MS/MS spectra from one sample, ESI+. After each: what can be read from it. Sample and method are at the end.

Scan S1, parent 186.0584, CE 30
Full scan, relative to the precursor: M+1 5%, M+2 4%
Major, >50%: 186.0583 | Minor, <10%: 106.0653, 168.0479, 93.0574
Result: Best ion formula, uncertain: C8H12NO2S+. The call may need more than this one scan. Retention time: 611 s.
Assigned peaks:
  93.0574: C6H7N+•
  106.0653: C7H8N+ (CH4O2S lost)
  168.0479: C8H10NOS+ (H2O lost)
  186.0583: C8H12NO2S+ precursor

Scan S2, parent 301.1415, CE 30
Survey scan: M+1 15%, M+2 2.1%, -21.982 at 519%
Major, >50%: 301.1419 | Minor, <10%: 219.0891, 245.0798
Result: Composition C16H22NaO4+; not identified further. This scan alone may not settle the call. Retention time: 612 s.

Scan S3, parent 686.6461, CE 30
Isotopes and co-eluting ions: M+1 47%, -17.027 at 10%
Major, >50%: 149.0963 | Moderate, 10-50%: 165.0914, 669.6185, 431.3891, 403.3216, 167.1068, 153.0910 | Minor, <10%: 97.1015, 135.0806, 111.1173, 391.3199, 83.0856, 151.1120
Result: Tentatively CCCCCCCCCCCCCCCC(=O)Oc1c(C)c(C)c2c(c1C)CCC(C)(CCCC(C)CCCC(C)CCCC(C)C)O2 or a related isomer (C45H80O3, [M+NH4]+). Class: Prenol lipids. Retention time: 612 s.
Structure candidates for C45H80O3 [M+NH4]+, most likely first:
  CCCCCCCCCCCCCCCC(=O)Oc1c(C)c(C)c2c(c1C)CCC(C)(CCCC(C)CCCC(C)CCCC(C)C)O2, p=0.68
  CCCCCCCCCCCCCCCCC1(C)CCc2c(C)c(OC(=O)CCCCCCCCCCCCCCC)c(C)c(C)c2O1, p=0.10
  not listed, p=0.22
Assigned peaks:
  83.0856: C6H11+
  97.1015: C7H13+
  111.1173: C8H15+
  135.0806: C9H11O+
  149.0963: C10H13O+
  151.1120: C10H15O+
  153.0910: C9H13O2+
  165.0914: C10H13O2+
  167.1068: C10H15O2+
  403.3216: C26H43O3+
  431.3891: C29H51O2+
  669.6185: C45H81O3+ (NH3 lost)

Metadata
Source: Arabidopsis thaliana
Acquired on: Thermo Q Exactive HF hybrid Orbitrap
Run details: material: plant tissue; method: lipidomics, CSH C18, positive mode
Study: Arabidopsis Nit1 knockout metabolomics
Accession: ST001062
